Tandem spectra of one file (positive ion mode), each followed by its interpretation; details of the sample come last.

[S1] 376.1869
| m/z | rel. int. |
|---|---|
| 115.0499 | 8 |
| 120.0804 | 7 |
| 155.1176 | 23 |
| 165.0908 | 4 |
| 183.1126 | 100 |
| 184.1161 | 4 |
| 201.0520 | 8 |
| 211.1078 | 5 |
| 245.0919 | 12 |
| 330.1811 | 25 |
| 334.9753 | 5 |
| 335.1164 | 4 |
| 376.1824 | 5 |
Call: Neutral losses: CH2O2 to 330.1811. Formula candidates: C19H26N3O5+ 0.76. Top candidate: [M+H]+ of C19H25N3O5. Assuming C19H26N3O5+: fragment formulas: 330.1811 C18H24N3O3+, 245.0919 C13H13N2O3+, 211.1078 C10H15N2O3+, 183.1126 C9H15N2O2+, 165.0908 C10H13O2+, 155.1176 C8H15N2O+, 120.0804 C8H10N+, 115.0499 C4H7N2O2+. CE 20.

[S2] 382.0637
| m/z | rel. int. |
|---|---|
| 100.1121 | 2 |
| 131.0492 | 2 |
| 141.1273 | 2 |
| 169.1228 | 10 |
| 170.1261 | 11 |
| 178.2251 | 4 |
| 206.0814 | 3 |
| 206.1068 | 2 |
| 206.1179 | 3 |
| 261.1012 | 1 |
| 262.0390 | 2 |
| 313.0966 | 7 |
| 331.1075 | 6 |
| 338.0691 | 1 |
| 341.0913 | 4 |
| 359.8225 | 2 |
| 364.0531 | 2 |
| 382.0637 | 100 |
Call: Neutral losses: H2O to 364.0531. Low-mass fragments fit 169.1228 C10H17O2+, 141.1273 C9H17O+, 100.1121 C6H14N+. CE 20.

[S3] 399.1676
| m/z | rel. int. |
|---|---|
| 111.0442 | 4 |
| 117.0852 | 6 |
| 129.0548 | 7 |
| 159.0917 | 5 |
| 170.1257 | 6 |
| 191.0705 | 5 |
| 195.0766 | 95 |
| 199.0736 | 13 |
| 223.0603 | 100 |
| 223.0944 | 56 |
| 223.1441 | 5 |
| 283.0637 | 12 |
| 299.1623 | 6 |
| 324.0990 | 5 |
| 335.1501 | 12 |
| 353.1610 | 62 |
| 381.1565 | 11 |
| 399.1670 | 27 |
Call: Neutral losses: H2O to 381.1565. Low-mass fragments fit 159.0917 C10H11N2+, 129.0548 C6H9O3+. Formula candidates: C20H23N4O5+ 0.09. CE 20.

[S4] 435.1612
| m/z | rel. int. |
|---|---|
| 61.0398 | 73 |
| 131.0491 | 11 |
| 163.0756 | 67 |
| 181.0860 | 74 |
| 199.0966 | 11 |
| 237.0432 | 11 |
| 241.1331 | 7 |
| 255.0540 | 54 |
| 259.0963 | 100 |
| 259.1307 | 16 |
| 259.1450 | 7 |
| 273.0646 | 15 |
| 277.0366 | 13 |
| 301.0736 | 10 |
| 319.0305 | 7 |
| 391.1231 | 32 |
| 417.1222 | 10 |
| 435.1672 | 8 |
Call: Low-mass fragments fit 131.0491 C9H7O+. CE 20.

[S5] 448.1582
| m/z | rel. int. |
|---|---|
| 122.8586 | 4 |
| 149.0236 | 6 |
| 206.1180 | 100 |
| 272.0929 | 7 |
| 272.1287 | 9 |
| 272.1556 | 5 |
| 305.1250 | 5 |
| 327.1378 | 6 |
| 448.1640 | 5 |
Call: Formula candidates: C26H26NO4S+ 0.42. CE 20.

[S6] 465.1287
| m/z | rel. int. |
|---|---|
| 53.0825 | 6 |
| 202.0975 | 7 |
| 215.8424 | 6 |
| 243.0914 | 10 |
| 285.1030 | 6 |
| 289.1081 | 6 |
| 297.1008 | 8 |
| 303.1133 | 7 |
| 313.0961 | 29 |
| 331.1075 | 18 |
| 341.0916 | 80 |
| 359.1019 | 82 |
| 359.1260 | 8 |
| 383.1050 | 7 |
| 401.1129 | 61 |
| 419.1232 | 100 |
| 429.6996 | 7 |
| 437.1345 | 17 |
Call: Reads as metal adduct ion. CE 20.

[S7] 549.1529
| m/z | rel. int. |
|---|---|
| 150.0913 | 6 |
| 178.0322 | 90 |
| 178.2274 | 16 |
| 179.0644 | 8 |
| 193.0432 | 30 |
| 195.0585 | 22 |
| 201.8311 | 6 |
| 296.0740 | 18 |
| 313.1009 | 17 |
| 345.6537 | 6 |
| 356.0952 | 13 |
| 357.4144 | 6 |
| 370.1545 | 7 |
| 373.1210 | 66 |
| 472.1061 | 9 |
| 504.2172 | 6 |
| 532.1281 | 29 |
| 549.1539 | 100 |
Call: Neutral losses: C6H8O6 to 373.1210. Low-mass fragments fit 150.0913 C9H12NO+. CE 20.

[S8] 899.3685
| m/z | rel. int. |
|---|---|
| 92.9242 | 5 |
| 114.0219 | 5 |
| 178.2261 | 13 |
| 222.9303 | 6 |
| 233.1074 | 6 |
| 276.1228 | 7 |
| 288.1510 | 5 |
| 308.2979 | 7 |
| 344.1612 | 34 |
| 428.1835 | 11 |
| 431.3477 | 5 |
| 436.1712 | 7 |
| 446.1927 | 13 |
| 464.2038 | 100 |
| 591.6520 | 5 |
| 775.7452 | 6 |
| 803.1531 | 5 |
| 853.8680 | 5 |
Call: Ion formula probably C42H55N6O16+. A better scan would help confirm this. CE 20.
Assigned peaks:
  464.2038 C22H30N3O8+
  446.1927 C22H28N3O7+
  344.1612 C18H22N3O4+
  276.1228 C15H18NO4+
  233.1074 C16H13N2+

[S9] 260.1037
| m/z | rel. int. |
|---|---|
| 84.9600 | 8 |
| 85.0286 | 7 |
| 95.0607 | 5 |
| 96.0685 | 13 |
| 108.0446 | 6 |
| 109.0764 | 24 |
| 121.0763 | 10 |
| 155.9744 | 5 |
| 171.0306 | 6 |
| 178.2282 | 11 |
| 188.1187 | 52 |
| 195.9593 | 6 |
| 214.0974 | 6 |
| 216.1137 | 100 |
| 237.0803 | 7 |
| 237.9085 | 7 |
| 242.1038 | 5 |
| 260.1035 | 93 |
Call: C13H14N3O3+; most likely C13H13N3O3 as [M+H]+. No structure assigned. CE 25.
Assigned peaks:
  260.1035 C13H14N3O3+ (precursor)
  216.1137 C12H14N3O+ loss of CO2
  214.0974 C12H12N3O+ loss of CH2O2
  188.1187 C11H14N3+ loss of C2O3
  121.0763 C7H9N2+ loss of C6H5NO3
  109.0764 C6H9N2+ loss of C7H5NO3
  108.0446 C6H6NO+ loss of C7H8N2O2
  95.0607 C5H7N2+ loss of C8H7NO3
  85.0286 C4H5O2+ loss of C9H9N3O

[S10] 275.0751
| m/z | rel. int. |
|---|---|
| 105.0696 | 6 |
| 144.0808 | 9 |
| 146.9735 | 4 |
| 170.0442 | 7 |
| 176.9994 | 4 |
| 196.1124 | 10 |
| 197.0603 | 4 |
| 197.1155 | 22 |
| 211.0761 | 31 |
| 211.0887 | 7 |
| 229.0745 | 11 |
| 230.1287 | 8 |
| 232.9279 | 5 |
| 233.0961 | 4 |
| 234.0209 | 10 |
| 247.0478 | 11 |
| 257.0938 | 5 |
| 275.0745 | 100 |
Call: Low-mass fragments fit 105.0696 C8H9+. CE 25.

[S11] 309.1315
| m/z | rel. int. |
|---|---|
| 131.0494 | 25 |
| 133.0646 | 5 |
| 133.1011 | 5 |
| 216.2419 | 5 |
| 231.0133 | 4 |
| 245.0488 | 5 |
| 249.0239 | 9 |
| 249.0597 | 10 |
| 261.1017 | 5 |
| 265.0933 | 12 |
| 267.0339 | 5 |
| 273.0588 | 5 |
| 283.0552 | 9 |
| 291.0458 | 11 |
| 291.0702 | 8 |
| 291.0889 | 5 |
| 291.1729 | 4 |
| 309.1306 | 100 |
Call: Low-mass fragments fit 133.1011 C10H13+, 133.0646 C9H9O+. CE 25.

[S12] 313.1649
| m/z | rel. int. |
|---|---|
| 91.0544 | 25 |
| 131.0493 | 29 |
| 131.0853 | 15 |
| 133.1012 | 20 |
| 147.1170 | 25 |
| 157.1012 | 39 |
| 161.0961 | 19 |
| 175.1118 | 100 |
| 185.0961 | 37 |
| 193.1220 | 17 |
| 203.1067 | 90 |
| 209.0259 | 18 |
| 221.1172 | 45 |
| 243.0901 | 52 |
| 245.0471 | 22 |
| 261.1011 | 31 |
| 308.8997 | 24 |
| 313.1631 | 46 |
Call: C16H25O6+; most likely C16H24O6 as [M+H]+. No structure assigned. CE 25.
Assigned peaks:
  313.1631 C16H25O6+ (precursor)
  221.1172 C13H17O3+ loss of C3H8O3
  203.1067 C13H15O2+ loss of C3H10O4
  193.1220 C12H17O2+ loss of C4H8O4
  185.0961 C13H13O+ loss of C3H12O5
  175.1118 C12H15O+ loss of C4H10O5
  161.0961 C11H13O+ loss of C5H12O5
  157.1012 C12H13+ loss of C4H12O6
  147.1170 C11H15+ loss of C5H10O6
  133.1012 C10H13+ loss of C6H12O6
  131.0853 C10H11+ loss of C6H14O6
  131.0493 C9H7O+ loss of C7H18O5
  91.0544 C7H7+

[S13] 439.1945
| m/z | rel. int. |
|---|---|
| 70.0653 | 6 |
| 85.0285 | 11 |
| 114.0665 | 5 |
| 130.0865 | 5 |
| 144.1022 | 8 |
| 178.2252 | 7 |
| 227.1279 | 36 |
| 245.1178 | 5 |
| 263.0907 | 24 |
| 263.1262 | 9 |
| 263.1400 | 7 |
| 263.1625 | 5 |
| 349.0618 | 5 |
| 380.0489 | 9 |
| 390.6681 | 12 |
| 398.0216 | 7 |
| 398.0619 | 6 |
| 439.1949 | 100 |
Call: Neutral losses: C6H8O6 to 263.1625. Low-mass fragments fit 144.1022 C7H14NO2+, 130.0865 C6H12NO2+, 114.0665 C4H8N3O+, 85.0285 C4H5O2+, 70.0653 C4H8N+. Possible markers: 70.0653 (proline immonium). CE 25.

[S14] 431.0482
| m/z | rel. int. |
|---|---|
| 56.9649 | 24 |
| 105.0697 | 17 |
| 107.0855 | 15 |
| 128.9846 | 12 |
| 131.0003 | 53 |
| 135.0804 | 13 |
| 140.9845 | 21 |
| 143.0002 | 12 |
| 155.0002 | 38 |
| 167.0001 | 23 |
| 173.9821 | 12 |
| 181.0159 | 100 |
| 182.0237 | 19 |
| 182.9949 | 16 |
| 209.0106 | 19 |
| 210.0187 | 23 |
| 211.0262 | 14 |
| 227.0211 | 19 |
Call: Low-mass fragments fit 135.0804 C9H11O+, 107.0855 C8H11+, 105.0697 C8H9+. CE 60.

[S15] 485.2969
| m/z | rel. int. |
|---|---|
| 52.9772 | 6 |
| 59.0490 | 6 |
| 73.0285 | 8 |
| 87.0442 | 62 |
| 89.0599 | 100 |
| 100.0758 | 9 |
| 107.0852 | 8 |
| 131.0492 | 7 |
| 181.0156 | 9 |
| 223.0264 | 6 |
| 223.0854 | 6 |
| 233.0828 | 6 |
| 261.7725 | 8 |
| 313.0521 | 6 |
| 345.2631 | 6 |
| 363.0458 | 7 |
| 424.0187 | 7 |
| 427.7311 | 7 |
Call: [M+H-H2O]+ of C22H46O12; best candidate, uncertain: undecaethylene glycol, OCCOCCOCCOCCOCCOCCOCCOCCOCCOCCOCCO. CE 60.
Assigned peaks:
  345.2631 C19H37O5+ loss of C3H8O6
  131.0492 C9H7O+
  107.0852 C8H11+
  89.0599 C4H9O2+
  87.0442 C4H7O2+
  73.0285 C3H5O2+
  59.0490 C3H7O+
Structure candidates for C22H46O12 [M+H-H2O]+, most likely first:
  undecaethylene glycol, OCCOCCOCCOCCOCCOCCOCCOCCOCCOCCOCCO (53%)
  something else (47%)

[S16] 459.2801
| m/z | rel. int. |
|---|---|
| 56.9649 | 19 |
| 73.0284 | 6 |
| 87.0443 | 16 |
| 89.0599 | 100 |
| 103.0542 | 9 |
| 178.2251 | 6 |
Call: Likely decaethylene glycol, OCCOCCOCCOCCOCCOCCOCCOCCOCCOCCO (C20H42O11, [M+H]+). Likely class: Organooxygen compounds. CE 80.
Assigned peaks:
  103.0542 C8H7+
  89.0599 C4H9O2+
  87.0443 C4H7O2+
  73.0284 C3H5O2+
Structure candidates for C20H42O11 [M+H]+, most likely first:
  decaethylene glycol, OCCOCCOCCOCCOCCOCCOCCOCCOCCOCCO (83%)
  something else (17%)

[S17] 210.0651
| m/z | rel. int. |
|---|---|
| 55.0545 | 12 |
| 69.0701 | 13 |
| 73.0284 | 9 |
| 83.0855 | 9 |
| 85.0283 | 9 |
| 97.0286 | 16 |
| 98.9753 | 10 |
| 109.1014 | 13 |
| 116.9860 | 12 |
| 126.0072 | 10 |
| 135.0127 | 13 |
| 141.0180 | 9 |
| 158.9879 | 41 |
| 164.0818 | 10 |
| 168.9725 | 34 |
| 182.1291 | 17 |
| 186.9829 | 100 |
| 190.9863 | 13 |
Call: Low-mass fragments fit 85.0283 C4H5O2+, 73.0284 C3H5O2+, 55.0545 C4H7+. CE 20.

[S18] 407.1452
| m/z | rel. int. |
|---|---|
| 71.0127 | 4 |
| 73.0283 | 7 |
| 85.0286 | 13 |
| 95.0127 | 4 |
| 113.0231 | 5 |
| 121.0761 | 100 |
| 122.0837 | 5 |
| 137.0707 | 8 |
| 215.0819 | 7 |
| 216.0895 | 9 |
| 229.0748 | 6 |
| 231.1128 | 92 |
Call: Ion formula probably C19H23N2O8+. CE 50.
Assigned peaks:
  231.1128 C13H15N2O2+ loss of C6H8O6
  215.0819 C12H11N2O2+ loss of C7H12O6
  137.0707 C7H9N2O+
  121.0761 C7H9N2+
  113.0231 C5H5O3+
  95.0127 C5H3O2+
  85.0286 C4H5O2+
  73.0283 C3H5O2+
  71.0127 C3H3O2+

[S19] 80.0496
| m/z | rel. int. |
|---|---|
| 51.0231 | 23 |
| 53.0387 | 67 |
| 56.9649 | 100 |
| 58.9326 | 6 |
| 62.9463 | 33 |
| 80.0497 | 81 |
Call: Ion formula C5H6N+; adduct and structure open. CE 60.

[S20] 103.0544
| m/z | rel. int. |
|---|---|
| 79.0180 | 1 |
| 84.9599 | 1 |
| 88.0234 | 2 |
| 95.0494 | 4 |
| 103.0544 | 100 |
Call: Ion formula C8H7+; adduct and structure open. Possibly formed in the source. CE 10.

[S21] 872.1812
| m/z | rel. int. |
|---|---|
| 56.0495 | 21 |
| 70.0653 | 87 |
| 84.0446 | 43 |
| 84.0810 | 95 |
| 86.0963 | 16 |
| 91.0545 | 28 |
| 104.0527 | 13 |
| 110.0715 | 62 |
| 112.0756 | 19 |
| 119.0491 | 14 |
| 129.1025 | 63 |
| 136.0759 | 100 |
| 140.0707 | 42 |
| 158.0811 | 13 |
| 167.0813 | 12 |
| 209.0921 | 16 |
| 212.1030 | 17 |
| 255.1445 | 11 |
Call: Low-mass fragments fit 167.0813 C8H11N2O2+, 158.0811 C7H12NO3+, 140.0707 C7H10NO2+, 136.0759 C8H10NO+, 129.1025 C6H13N2O+, 112.0756 C6H10NO+, 110.0715 C5H8N3+, 91.0545 C7H7+, 86.0963 C5H12N+, 84.0810 C5H10N+, 84.0446 C4H6NO+, 70.0653 C4H8N+, 56.0495 C3H6N+. Possible markers: 136.0759 (tyrosine immonium), 110.0715 (histidine immonium), 91.0545 (benzyl or tropylium). CE 60.

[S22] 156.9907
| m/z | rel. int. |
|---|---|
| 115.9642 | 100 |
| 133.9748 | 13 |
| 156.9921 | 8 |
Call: Reads as inorganic or metal-containing ion. CE 10.

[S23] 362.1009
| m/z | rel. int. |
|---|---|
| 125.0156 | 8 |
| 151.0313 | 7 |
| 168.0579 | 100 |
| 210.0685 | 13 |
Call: Ion formula probably C15H21ClNO7+. CE 40.
Assigned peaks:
  210.0685 C11H13ClNO+ loss of C4H8O6
  168.0579 C9H11ClN+ loss of C6H10O7
  151.0313 C9H8Cl+
  125.0156 C7H6Cl+

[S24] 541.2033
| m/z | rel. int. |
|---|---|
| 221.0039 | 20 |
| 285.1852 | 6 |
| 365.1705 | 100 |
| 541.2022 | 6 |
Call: Neutral losses: C6H8O6 to 365.1705. Formula candidates: C24H33N2O12+ 0.32. CE 30.

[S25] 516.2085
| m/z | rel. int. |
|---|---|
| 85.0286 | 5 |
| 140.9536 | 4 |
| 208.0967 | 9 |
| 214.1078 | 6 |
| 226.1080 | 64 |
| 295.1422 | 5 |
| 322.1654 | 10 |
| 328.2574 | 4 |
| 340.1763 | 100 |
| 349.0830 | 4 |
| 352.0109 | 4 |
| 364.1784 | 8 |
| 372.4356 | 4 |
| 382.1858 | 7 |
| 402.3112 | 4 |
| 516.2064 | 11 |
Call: Ion formula probably C23H34NO12+. CE 30.
Assigned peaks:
  516.2064 C23H34NO12+ (precursor)
  382.1858 C19H28NO7+ loss of C4H6O5
  340.1763 C17H26NO6+ loss of C6H8O6
  322.1654 C17H24NO5+ loss of C6H10O7
  226.1080 C11H16NO4+
  214.1078 C10H16NO4+
  208.0967 C11H14NO3+
  85.0286 C4H5O2+

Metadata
Species named by the depositors: Homo sapiens
Project: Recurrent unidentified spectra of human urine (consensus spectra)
